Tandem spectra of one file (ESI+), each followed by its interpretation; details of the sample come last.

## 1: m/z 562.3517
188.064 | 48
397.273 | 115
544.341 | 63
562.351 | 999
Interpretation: Likely Phe-DCA, CC(CCC(=O)NC(Cc1ccccc1)C(=O)O)C1CCC2C3CCC4CC(O)CCC4(C)C3CC(O)C12C or a close isomer (C33H49NO5, [M+Na]+). Class: Steroids and steroid derivatives. Eluted at 6.7 min.
Peak assignments: m/z 397.273 C26H37O3+ (loss of C7H12NNaO2); m/z 544.341 C33H47NNaO4+ (loss of H2O); m/z 562.351 precursor
Ranked candidates for C33H49NO5 [M+Na]+: Phe-DCA, CC(CCC(=O)NC(Cc1ccccc1)C(=O)O)C1CCC2C3CCC4CC(O)CCC4(C)C3CC(O)C12C 0.17; Phenylalanine conjugated chenodeoxycholic acid, CC(CCC(=O)NC(Cc1ccccc1)C(=O)O)C1CCC2C3C(O)CC4CC(O)CCC4(C)C3CCC12C 0.04; CC(CCC(=O)NC(Cc1ccccc1)C(=O)O)C1CCC2C3C(O)CC4CCCCC4(C)C3CC(O)C12C (in silico) 0.04; not listed 0.75

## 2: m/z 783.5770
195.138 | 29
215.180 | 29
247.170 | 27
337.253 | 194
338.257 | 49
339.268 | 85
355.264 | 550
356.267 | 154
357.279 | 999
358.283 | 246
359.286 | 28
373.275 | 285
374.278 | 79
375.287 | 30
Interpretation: Tentatively CC(CCC(=O)O)C1CCC2C3C(O)CC4CC(OC(=O)CCC(C)C5CCC6C7C(O)CC8CC(O)CCC8(C)C7CC(O)C56C)CCC4(C)C3CCC12C or a related isomer (C48H78O8, [M+H]+). Eluted at 6.4 min.
Peak assignments: m/z 337.253 C24H33O+; m/z 339.268 C24H35O+; m/z 355.264 C24H35O2+; m/z 357.279 C24H37O2+; m/z 373.275 C24H37O3+
Ranked candidates for C48H78O8 [M+H]+: CC(CCC(=O)O)C1CCC2C3C(O)CC4CC(OC(=O)CCC(C)C5CCC6C7C(O)CC8CC(O)CCC8(C)C7CC(O)C56C)CCC4(C)C3CCC12C 0.38; CC(CCC(=O)OC1CCC2(C)C(C1)CC(O)C1C2CC(O)C2(C)C(C(C)CCC(=O)O)CCC12)C1CCC2C3CCC4CC(O)CCC4(C)C3CC(O)C12C 0.10; CC(CCC(=O)OC1CCC2(C)C(C1)CC(O)C1C2CC(O)C2(C)C(C(C)CCC(=O)O)CCC12)C1CCC2C3C(O)CC4CC(O)CCC4(C)C3CCC12C 0.07; not listed 0.45

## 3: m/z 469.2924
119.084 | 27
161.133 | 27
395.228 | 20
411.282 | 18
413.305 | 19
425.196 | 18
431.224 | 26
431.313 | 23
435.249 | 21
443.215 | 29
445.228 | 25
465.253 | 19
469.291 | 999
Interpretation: Best ion formula, uncertain: C27H42NaO5+. A better scan would help confirm this. Eluted at 6.0 min.

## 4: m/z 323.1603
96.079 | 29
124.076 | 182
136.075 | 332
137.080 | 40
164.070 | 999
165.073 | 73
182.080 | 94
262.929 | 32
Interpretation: Best ion formula, uncertain: C16H23N2O5+. Eluted at 3.8 min.
Peak assignments: m/z 124.076 C7H10NO+ (loss of C9H13NO4); m/z 136.075 C8H10NO+ (loss of C8H13NO4); m/z 164.070 C9H10NO2+ (loss of C7H13NO3)

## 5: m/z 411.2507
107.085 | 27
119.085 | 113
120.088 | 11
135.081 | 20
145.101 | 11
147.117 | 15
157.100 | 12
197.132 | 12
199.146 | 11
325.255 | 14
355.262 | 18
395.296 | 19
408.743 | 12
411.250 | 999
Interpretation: Likely formula C24H36O4 ([M+Na]+, ion C24H36NaO4+). Class: Steroids and steroid derivatives. Eluted at 6.2 min.
Peak assignments: m/z 107.085 C8H11+; m/z 119.085 C9H11+; m/z 135.081 C9H11O+; m/z 145.101 C11H13+; m/z 147.117 C11H15+; m/z 157.100 C12H13+; m/z 197.132 C15H17+; m/z 411.250 precursor
Ranked candidates for C24H36O4 [M+Na]+: 3,12-Diketocholanic acid, CC(CCC(=O)O)C1CCC2C3CCC4CC(=O)CCC4(C)C3CC(=O)C12C 0.39; 7alpha-hydroxy-3-oxochol-4-en-24-oate, CC(CCC(=O)O)C1CCC2C3C(O)CC4=CC(=O)CCC4(C)C3CCC12C 0.16; 3,6-Diketocholanic acid, CC(CCC(=O)O)C1CCC2C3CC(=O)C4CC(=O)CCC4(C)C3CCC12C 0.08; CC(CCC(=O)O)C1CC(=O)C2=C3CCC4CC(O)CCC4(C)C3CCC21C 0.05; not listed 0.32

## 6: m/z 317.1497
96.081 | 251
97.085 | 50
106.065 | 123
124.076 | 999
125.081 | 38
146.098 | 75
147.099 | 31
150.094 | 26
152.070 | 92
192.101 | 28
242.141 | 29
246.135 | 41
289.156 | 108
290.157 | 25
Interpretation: Likely formula C17H20N2O4 ([M+H]+, ion C17H21N2O4+). A better scan would help confirm this. Eluted at 4.0 min.
Peak assignments: m/z 96.081 C6H10N+; m/z 106.065 C7H8N+; m/z 124.076 C7H10NO+ (loss of C10H11NO3); m/z 152.070 C8H10NO2+ (loss of C9H11NO2)
Ranked candidates for C17H20N2O4 [M+H]+: Cc1c(C=O)[nH]c(Cc2[nH]c(C=O)c(C)c2CCC(=O)O)c1C (in silico) 0.11; not listed 0.89

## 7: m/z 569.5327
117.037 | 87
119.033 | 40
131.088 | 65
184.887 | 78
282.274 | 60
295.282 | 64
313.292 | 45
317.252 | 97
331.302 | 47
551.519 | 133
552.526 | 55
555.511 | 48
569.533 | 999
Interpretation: Likely inorganic or metal-containing ion. A better scan would help confirm this. Eluted at 8.7 min.

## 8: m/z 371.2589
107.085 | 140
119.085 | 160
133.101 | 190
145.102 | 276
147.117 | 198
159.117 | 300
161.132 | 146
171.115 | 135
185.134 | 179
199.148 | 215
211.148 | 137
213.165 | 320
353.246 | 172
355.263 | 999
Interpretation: The ion is C24H35O3+. Class: Steroids and steroid derivatives. Eluted at 5.0 min.
Peak assignments: m/z 107.085 C8H11+; m/z 119.085 C9H11+; m/z 133.101 C10H13+; m/z 145.102 C11H13+; m/z 147.117 C11H15+; m/z 159.117 C12H15+; m/z 161.132 C12H17+; m/z 199.148 C15H19+ (loss of C9H16O3); m/z 211.148 C16H19+ (loss of C8H16O3); m/z 213.165 C16H21+ (loss of C8H14O3)

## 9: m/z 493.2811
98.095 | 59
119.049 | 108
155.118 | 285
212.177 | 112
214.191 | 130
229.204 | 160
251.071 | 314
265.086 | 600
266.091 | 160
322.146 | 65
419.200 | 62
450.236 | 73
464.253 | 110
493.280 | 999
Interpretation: Tentatively O=C1C2c3cc(ccc3OC2c2ccc(O)cc2)C2CC(O)=NCCCN1CCCCNCCCN2 or a related isomer (C28H36N4O4, [M+H]+). Eluted at 3.6 min.
Peak assignments: m/z 119.049 C8H7O+; m/z 155.118 C8H15N2O+; m/z 214.191 C11H24N3O+; m/z 251.071 C16H11O3+; m/z 265.086 C17H13O3+; m/z 493.280 precursor
Ranked candidates for C28H36N4O4 [M+H]+: O=C1C2c3cc(ccc3OC2c2ccc(O)cc2)C2CC(O)=NCCCN1CCCCNCCCN2 0.35; O=C1CC2NCCCNCCCCN(CCCN1)C(=O)C=Cc1ccc(O)c(c1)Oc1ccc2cc1 0.12; O=C1CC2NCCCNCCCCN(CCCN1)C(=O)C1c3c(cccc32)OC1c1ccc(O)cc1 0.11; O=C1CC2NCCCCNCCCN(CCCN1)C(=O)C1c3cc2ccc3OC1c1ccc(O)cc1 0.06; not listed 0.36

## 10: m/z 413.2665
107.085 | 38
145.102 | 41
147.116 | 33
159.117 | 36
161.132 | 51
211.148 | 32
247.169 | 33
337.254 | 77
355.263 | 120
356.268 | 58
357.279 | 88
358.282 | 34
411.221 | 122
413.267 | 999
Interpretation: The ion is C24H38NaO4+. Class: Steroids and steroid derivatives. Eluted at 6.4 min.
Peak assignments: m/z 107.085 C8H11+; m/z 147.116 C11H15+; m/z 159.117 C12H15+; m/z 161.132 C12H17+; m/z 211.148 C16H19+; m/z 247.169 C16H23O2+ (loss of C8H15NaO2); m/z 355.263 C24H35O2+ (loss of H3NaO2); m/z 413.267 precursor

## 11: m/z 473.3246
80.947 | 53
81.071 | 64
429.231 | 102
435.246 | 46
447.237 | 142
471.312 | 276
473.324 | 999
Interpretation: Best ion formula, uncertain: C27H46NaO5+. A better scan would help confirm this. Eluted at 6.5 min.

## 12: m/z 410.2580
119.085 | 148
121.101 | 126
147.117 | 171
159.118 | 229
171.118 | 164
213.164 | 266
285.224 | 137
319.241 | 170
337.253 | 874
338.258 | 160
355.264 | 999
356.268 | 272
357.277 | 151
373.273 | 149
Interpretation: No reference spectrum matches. No confident formula. By mass alone: 147.117 C11H15+, 121.101 C9H13+, 119.085 C9H11+. Eluted at 6.4 min.

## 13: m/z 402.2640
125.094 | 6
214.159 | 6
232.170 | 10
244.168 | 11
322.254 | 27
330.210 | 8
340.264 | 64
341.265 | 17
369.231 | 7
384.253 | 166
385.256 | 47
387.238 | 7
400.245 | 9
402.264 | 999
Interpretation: Likely formula C24H35NO4 ([M+H]+, ion C24H36NO4+). Eluted at 4.0 min.
Peak assignments: m/z 232.170 C15H22NO+ (loss of C9H14O3); m/z 340.264 C23H34NO+ (loss of CH2O3); m/z 384.253 C24H34NO3+ (loss of H2O); m/z 402.264 precursor

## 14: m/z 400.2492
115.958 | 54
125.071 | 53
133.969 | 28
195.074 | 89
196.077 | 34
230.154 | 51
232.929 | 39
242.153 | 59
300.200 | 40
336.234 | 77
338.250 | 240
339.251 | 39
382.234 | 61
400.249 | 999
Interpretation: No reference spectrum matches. No confident formula. Precursor loses CH2O2 + H2O to 336.234. By mass alone: 125.071 C6H9N2O+. Eluted at 4.0 min.

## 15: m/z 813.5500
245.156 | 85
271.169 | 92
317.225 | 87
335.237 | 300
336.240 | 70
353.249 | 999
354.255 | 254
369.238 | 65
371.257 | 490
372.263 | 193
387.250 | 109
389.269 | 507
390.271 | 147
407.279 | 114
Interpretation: The ion is C48H77O10+. Eluted at 5.4 min.

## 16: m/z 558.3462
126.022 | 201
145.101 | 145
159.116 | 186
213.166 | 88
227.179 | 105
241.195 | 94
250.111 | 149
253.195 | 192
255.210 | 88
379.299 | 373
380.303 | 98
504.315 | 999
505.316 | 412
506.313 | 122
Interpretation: Tentatively CC(CCCC(C)C1CCC2C3C(O)CC4CC(O)CCC4(C)C3CC(O)C12C)C(=O)NCCS(=O)(=O)O or a related isomer (C29H51NO7S, [M+H]+). Class: Steroids and steroid derivatives. Eluted at 5.6 min.
Peak assignments: m/z 126.022 C2H8NO3S+; m/z 145.101 C11H13+; m/z 159.116 C12H15+; m/z 213.166 C13H25S+; m/z 227.179 C17H23+; m/z 241.195 C18H25+; m/z 250.111 C10H20NO4S+; m/z 253.195 C19H25+; m/z 255.210 C19H27+; m/z 379.299 C27H39O+ (loss of C2H13NO6S); m/z 504.315 C29H46NO4S+ (loss of 3 H2O)
Ranked candidates for C29H51NO7S [M+H]+: CC(CCCC(C)C1CCC2C3C(O)CC4CC(O)CCC4(C)C3CC(O)C12C)C(=O)NCCS(=O)(=O)O 0.27; CC(CCCC(C)C1C(O)CC2C3C(O)CC4CC(O)CCC4(C)C3CCC21C)C(=O)NCCS(=O)(=O)O (in silico) 0.06; CC(CCCC(C)C1CCC2C3C(O)CC4CC(O)CC(O)C4(C)C3CCC12C)C(=O)NCCS(=O)(=O)O 0.05; not listed 0.62

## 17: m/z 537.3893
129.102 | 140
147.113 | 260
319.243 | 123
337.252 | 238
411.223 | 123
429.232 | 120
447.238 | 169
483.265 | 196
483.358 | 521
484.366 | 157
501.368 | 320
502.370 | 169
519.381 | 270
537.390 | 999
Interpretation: Likely formula C30H52N2O6 ([M+H]+, ion C30H53N2O6+). Eluted at 4.8 min.

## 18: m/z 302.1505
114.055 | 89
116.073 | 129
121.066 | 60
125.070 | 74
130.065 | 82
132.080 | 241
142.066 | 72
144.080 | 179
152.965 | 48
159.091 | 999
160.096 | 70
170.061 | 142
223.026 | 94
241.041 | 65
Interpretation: Tentatively trp-pro, NC(Cc1c[nH]c2ccccc12)C(=O)N1CCCC1C(=O)O or a related isomer (C16H19N3O3, [M+H]+). Class: Carboxylic acids and derivatives. A better scan would help confirm this. Eluted at 3.6 min.
Peak assignments: m/z 114.055 C5H8NO2+ (loss of C11H12N2O); m/z 130.065 C9H8N+ (loss of C7H12N2O3); m/z 132.080 C9H10N+ (loss of C7H10N2O3); m/z 142.066 C10H8N+ (loss of C6H12N2O3); m/z 159.091 C10H11N2+ (loss of C6H9NO3)
Ranked candidates for C16H19N3O3 [M+H]+: trp-pro, NC(Cc1c[nH]c2ccccc12)C(=O)N1CCCC1C(=O)O 0.66; not listed 0.34

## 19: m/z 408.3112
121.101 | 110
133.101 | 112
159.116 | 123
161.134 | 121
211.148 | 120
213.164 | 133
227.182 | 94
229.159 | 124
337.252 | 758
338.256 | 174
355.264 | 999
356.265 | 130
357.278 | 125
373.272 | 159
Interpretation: Tentatively 7alpha-hydroxy-3-oxo-5beta-cholan-24-oate, CC(CCC(=O)O)C1CCC2C3C(O)CC4CC(=O)CCC4(C)C3CCC12C or a related isomer (C24H38O4, [M+NH4]+). Class: Steroids and steroid derivatives. Eluted at 6.5 min.
Peak assignments: m/z 121.101 C9H13+; m/z 133.101 C10H13+; m/z 159.116 C12H15+; m/z 211.148 C16H19+ (loss of C8H23NO4); m/z 213.164 C16H21+ (loss of C8H21NO4); m/z 337.252 C24H33O+ (loss of H9NO3); m/z 355.264 C24H35O2+ (loss of 2 H2O + NH3)
Ranked candidates for C24H38O4 [M+NH4]+: 7alpha-hydroxy-3-oxo-5beta-cholan-24-oate, CC(CCC(=O)O)C1CCC2C3C(O)CC4CC(=O)CCC4(C)C3CCC12C 0.40; 12alpha-hydroxy-3-oxo-5beta-cholan-24-oate, CC(CCC(=O)O)C1CCC2C3CCC4CC(=O)CCC4(C)C3CC(O)C12C 0.24; 3beta-Hydroxy-11-oxo-5beta-cholan-24-oic Acid, CC(CCC(=O)O)C1CCC2C3CCC4CC(O)CCC4(C)C3C(=O)CC12C 0.06; CC(CCC(=O)O)C1CCC2C3CC(=O)C4CC(O)CCC4(C)C3CCC12C 0.05; not listed 0.25

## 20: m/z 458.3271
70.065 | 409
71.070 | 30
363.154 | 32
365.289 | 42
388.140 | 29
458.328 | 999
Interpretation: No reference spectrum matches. Ranked ion formulas (unconfirmed): C28H44NO4+, score 0.12. By mass alone: 70.065 C4H8N+. Commonly read as 70.065 (proline immonium), though other structures fit. Eluted at 5.0 min.

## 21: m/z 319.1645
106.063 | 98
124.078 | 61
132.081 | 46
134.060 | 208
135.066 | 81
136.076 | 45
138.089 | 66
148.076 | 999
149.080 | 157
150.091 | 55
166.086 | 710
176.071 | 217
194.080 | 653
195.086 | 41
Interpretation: Likely formula C17H22N2O4 ([M+H]+, ion C17H23N2O4+). Eluted at 4.4 min.
Peak assignments: m/z 132.081 C9H10N+ (loss of C8H13NO4); m/z 134.060 C8H8NO+ (loss of C9H15NO3); m/z 136.076 C8H10NO+ (loss of C9H13NO3); m/z 148.076 C9H10NO+ (loss of C8H13NO3); m/z 150.091 C9H12NO+ (loss of C8H11NO3); m/z 166.086 C9H12NO2+ (loss of C8H11NO2); m/z 176.071 C10H10NO2+ (loss of C7H13NO2); m/z 194.080 C10H12NO3+ (loss of C7H11NO)

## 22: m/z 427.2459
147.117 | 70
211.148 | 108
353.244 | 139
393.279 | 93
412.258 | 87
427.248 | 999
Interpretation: Best ion formula, uncertain: C24H36NaO5+. Eluted at 5.5 min.
Peak assignments: m/z 147.117 C11H15+; m/z 211.148 C16H19+; m/z 353.244 C22H34NaO2+ (loss of C2H2O3); m/z 427.248 precursor

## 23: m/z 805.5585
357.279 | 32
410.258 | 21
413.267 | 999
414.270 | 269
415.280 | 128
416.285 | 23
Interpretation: Tentatively CC(CCC(=O)O)C1CCC2C3C(O)CC4CC(OC(=O)CCC(C)C5CCC6C7C(O)CC8CC(O)CCC8(C)C7CC(O)C56C)CCC4(C)C3CCC12C or a related isomer (C48H78O8, [M+Na]+). Another ion of the same compound would help confirm this. Eluted at 6.4 min.
Peak assignments: m/z 413.267 C24H38NaO4+

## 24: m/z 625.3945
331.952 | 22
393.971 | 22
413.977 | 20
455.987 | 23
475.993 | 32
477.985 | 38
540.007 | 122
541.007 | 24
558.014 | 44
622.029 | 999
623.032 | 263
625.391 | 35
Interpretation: Best ion formula, uncertain: C34H57O10+. This spectrum alone may not be enough to confirm it. Much of the strong signal is not assigned to this ion. Eluted at 7.1 min.

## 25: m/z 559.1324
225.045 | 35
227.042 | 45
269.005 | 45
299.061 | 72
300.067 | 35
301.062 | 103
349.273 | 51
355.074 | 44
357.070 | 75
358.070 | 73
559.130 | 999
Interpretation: Likely siloxane background ion. A better scan would help confirm this. Eluted at 8.7 min.

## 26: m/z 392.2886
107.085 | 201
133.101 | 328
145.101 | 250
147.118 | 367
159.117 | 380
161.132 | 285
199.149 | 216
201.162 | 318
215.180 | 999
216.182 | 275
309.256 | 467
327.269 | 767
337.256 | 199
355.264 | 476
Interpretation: Tentatively 12-Ketolithocholic acid, CC(CCC(=O)O)C1CCC2C3CCC4CC(O)CCC4(C)C3CC(=O)C12C or a related isomer (C24H38O4, [M+H]+). Class: Steroids and steroid derivatives. What was isolated is the M+1 isotope of that ion. Eluted at 5.8 min.

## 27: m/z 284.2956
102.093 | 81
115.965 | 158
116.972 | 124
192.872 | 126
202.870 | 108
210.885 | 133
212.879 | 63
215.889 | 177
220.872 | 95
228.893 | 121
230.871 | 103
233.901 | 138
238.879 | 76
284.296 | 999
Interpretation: Likely inorganic or metal-containing ion. Eluted at 8.8 min.

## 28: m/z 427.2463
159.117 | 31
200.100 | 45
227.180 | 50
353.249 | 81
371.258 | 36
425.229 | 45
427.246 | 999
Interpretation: Best ion formula, uncertain: C24H36NaO5+. A better scan would help confirm this. Eluted at 5.0 min.
Peak assignments: m/z 159.117 C12H15+; m/z 227.180 C17H23+; m/z 353.249 C24H33O2+ (loss of H3NaO3); m/z 427.246 precursor
Ranked candidates for C24H36O5 [M+Na]+: COC(=O)CC1C(Cc2cc(OC)c(C(C)C)c(OC)c2OC)=CCCC1(C)C 0.15; not listed 0.85

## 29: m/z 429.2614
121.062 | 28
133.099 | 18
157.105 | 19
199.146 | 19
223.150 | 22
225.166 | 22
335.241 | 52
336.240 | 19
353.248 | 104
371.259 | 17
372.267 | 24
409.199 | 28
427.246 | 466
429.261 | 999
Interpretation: The ion is C24H38NaO5+. Eluted at 5.3 min.

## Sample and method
Organism or sample type: Acinonyx jubatus
Acquired on: maXis
Study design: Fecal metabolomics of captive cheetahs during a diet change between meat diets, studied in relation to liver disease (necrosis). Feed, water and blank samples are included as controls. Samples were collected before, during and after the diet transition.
Health: healthy
Method: C18 positive ESI maXis
Treatment: diet change to new meat diet
Material: feces
Time: DAY 4
Title: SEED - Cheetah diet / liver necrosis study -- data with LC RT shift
